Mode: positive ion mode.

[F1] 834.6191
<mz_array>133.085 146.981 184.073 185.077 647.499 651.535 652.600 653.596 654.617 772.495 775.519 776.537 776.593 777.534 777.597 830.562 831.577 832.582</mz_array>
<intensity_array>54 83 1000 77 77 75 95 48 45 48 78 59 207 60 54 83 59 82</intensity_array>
<annotation>"" "" "" "" "" "" "" "" "" "" "" "C43H80KNO6P+ (C4H10 lost)" "" "" "" "" "" ""</annotation>
-> Tentative composition C47H90KNO6P+. Another ion of the same compound would help confirm this. Retention time: 9.8 min.

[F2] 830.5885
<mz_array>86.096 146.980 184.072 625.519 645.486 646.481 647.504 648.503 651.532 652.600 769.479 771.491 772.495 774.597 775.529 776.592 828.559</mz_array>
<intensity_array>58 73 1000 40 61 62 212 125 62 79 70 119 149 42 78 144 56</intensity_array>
<annotation>"C5H12N+" "" "" "C34H74O7P+" "" "" "" "" "" "" "" "" "" "C43H85NO8P+ (C2O2 lost)" "" "" ""</annotation>
-> Tentative composition C45H85NO10P+. Retention time: 9.8 min.

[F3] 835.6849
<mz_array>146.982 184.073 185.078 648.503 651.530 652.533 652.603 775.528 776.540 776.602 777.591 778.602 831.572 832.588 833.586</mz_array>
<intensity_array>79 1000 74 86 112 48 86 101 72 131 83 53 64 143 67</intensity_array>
<annotation>"C4H4O4P+" "" "" "C35H71NO7P+ (C11H25NO lost)" "C36H76O7P+ (C10H20N2O lost)" "" "C44H78NO2+ (C2H18NO6P lost)" "" "" "" "" "" "" "" ""</annotation>
-> Tentative composition C46H96N2O8P+. Retention time: 9.9 min.

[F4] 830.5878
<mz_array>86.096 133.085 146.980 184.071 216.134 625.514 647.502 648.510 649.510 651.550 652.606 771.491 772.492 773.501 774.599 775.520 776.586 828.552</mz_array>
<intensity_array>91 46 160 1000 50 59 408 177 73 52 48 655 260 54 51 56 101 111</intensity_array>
<annotation>"C5H12N+" "" "" "" "" "C34H74O7P+" "" "" "" "" "C44H78NO2+ (CH7O8P lost)" "" "" "" "C43H85NO8P+ (C2O2 lost)" "" "C42H83NO9P+ (C3H2O lost)" ""</annotation>
-> Tentative composition C45H85NO10P+. Retention time: 10.0 min.

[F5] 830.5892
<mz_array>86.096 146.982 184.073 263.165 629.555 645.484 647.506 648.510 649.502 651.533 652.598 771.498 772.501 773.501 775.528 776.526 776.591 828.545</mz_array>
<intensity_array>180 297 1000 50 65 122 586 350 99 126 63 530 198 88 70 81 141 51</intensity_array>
<annotation>"C5H12N+" "" "" "C16H23O3+" "C41H73O4+" "C36H70O7P+ (C9H15NO3 lost)" "" "" "" "" "" "" "" "" "" "" "" ""</annotation>
-> Tentative composition C45H85NO10P+. Retention time: 10.0 min.

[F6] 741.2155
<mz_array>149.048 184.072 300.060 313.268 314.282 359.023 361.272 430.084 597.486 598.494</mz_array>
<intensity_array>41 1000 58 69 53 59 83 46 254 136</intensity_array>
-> Reads as siloxane background ion. A better scan would help confirm this. Retention time: 10.0 min.

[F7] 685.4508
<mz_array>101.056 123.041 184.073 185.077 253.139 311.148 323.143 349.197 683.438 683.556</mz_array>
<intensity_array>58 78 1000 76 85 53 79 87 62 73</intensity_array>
<annotation>"" "C2H7N2O4+" "" "" "" "" "" "" "" ""</annotation>
-> A weak lead: PC 28:5, C36H62NO8P, [M+NH4]+. A better scan would help confirm this. Retention time: 10.1 min.

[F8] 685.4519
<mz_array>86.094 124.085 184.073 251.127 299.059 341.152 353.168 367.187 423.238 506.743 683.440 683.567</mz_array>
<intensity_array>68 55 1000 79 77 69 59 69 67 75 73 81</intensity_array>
<annotation>"" "" "" "C14H19O4+" "" "" "" "" "" "" "" ""</annotation>
-> A weak lead: PC 28:5, C36H62NO8P, [M+NH4]+. A better scan would help confirm this. Retention time: 10.2 min.

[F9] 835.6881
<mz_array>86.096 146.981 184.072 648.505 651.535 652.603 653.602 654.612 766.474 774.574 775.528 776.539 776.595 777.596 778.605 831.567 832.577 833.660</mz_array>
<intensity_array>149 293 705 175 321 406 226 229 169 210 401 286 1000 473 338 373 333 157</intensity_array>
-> Tentative composition C46H96N2O8P+. Retention time: 12.1 min.

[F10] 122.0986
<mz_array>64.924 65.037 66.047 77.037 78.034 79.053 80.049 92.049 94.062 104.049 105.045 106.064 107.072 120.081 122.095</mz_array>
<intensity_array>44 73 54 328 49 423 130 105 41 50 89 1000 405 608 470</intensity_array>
<annotation>"" "C5H5+ (C3H7N lost)" "" "C6H5+ (C2H7N lost)" "C5H4N+ (C3H8 lost)" "C6H7+ (C2H5N lost)" "C5H6N+ (C3H6 lost)" "C6H6N+ (C2H6 lost)" "" "" "" "C7H8N+ (CH4 lost)" "" "" "C8H12N+ precursor"</annotation>
-> Ion C8H12N+, likely [M+H]+ of C8H11N; structure open. Retention time: 12.1 min.
Structure candidates for C8H11N [M+H]+, most likely first: 2,4,6-Trimethylpyridine, Cc1cc(C)nc(C)c1 (0.25); 2,4-Dimethylaniline, Cc1ccc(N)c(C)c1 (0.07); N,N-Dimethylaniline, CN(C)c1ccccc1 (0.04); none of these (0.64)

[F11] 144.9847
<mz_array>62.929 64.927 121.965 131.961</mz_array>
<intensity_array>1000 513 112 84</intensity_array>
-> Reads as inorganic or metal-containing ion. Retention time: 12.1 min.

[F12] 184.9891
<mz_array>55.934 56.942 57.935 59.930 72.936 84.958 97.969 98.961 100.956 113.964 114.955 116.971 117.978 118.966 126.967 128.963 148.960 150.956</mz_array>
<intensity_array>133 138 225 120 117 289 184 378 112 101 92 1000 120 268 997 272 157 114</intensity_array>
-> Reads as inorganic or metal-containing ion. Retention time: 12.2 min.

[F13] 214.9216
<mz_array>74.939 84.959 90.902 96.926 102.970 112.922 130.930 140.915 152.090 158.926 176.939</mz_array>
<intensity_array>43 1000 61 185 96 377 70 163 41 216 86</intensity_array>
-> Reads as inorganic or metal-containing ion. Retention time: 12.3 min.

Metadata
Sample origin: Homo sapiens
MS platform: maXis
Clinical group: inflammatory bowel disease
Material: blood serum
Dataset: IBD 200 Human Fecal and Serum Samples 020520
Tags: human, fecal, IBD
MassIVE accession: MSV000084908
